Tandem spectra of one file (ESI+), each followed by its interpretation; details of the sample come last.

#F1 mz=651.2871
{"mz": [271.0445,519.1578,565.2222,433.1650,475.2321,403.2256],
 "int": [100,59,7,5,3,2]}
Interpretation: Tentative formulas, best first: C23H48N4O15P+ (score 0.25, explains 96%). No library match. The spectrum may be mixed. RT 2870 s. Collision energy 35.

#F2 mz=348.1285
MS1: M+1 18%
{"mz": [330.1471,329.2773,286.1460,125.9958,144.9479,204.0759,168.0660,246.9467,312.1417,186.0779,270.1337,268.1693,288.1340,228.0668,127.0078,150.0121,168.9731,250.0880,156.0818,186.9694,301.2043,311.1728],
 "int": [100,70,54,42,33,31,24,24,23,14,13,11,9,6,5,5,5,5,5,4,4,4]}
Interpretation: Precursor loses C6H12O6 to 168.0660. Fragments with one fitting formula: 168.0660 C8H10NO3+. No formula scored well. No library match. RT 2708 s. Collision energy 35.

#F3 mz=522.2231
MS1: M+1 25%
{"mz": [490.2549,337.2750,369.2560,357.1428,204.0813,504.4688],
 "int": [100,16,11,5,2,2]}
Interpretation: No formula scored well. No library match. RT 2935 s. Collision energy 35.

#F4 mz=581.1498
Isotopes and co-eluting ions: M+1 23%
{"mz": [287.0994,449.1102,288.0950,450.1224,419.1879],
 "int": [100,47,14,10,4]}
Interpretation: Tentative formulas, best first: C18H35N2O15P2+ (score 0.08, explains 100%). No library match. RT 2559 s. Collision energy 35.

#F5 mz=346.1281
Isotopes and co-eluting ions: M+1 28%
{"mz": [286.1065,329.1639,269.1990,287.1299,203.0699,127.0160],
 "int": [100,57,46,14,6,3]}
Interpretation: Tentative composition C18H20NO6+. RT 2763 s. Collision energy 35.

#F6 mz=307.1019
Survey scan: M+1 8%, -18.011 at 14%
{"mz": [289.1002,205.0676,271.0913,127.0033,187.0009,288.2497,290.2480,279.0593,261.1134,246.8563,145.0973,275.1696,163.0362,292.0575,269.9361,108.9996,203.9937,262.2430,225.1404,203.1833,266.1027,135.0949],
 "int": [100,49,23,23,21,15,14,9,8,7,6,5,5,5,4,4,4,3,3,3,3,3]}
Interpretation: Fragments with one fitting formula: 145.0973 C6H13N2O2+, 127.0033 C5H3O4+. No formula scored well. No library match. RT 2587 s. Collision energy 35.

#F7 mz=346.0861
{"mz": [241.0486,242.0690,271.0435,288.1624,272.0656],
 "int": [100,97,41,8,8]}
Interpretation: Tentative formulas, best first: C16H16N3O4S+ (score 0.43, explains 83%). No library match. RT 2626 s. Collision energy 35.

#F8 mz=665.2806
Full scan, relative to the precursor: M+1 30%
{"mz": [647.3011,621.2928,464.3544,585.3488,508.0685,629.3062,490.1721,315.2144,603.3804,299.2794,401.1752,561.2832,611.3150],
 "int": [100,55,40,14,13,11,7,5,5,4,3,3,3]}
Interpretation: Precursor loses HCl to 629.3062, CO2 to 621.2928. No formula scored well. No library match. RT 2707 s. Collision energy 35.

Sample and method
Listed for the study as a whole: Petroselinum crispum, blank sample
Instrument: LTQ-FT (Thermo Fisher Scientific)
Sample: cultivar: Paramount; treatment: cultivation shelf grown; organism: Petroselinum crispum
Project: LC-MS analysis of parsley
Repository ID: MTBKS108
